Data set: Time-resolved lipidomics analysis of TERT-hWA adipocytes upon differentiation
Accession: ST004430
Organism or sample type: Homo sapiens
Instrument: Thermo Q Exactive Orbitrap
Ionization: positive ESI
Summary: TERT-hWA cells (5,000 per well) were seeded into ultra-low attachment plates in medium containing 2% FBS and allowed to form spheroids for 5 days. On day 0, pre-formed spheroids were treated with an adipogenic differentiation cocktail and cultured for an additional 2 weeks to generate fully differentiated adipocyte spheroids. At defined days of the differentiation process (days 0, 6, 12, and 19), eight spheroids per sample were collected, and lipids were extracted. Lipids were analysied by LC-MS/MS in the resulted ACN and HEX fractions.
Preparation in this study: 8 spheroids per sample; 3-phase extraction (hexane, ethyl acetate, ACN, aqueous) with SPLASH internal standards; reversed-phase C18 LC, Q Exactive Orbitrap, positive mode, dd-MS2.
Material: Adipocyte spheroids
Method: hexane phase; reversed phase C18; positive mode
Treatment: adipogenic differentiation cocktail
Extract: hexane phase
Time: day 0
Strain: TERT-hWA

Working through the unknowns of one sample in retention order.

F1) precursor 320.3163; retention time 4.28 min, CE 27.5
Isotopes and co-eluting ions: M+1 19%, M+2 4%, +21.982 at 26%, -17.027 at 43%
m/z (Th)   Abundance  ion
54.0539    29
57.0709    58         C4H9+
57.9143    26
59.0500    30         C3H7O+
71.0863    72         C5H11+
73.0291    63         C3H5O2+
77.0425    26
80.9487    43
85.1018    48         C6H13+
89.0603    41
97.0073    100
103.0760   49         C5H11O2+
107.0707   92         C4H11O3+
111.1175   36         C8H15+
162.0130   31
207.8113   30
215.1282   30
257.0766   33
258.0800   27
306.8824   30
Interpretation: Tentative composition C18H42NO3+.
Ranked candidates for C18H38O3 [M+NH4]+: 2-(2-tetradecoxyethoxy)ethanol, CCCCCCCCCCCCCCOCCOCCO (0.06) | 7-(7-hydroxy-6,6-dimethylheptoxy)-2,2-dimethylheptan-1-ol, CC(C)(CO)CCCCCOCCCCCC(C)(C)CO (0.05) | something else (0.89)

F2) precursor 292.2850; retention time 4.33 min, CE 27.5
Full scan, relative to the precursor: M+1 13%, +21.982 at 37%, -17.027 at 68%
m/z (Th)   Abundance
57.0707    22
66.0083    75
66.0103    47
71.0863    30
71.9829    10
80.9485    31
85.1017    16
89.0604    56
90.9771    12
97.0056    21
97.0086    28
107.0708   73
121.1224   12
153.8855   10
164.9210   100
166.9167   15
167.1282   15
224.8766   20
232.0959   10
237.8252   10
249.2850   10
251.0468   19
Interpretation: The ion is C16H38NO3+. A better scan would help confirm this. Some main peaks are unassigned, so the spectrum may be mixed.

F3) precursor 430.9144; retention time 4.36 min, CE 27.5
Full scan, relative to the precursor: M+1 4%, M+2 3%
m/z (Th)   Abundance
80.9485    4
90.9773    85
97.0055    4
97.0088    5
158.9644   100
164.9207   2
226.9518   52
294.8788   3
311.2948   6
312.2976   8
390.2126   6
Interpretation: Probably not a sample metabolite as such: salt cluster ion, C6H6O12Na7+.
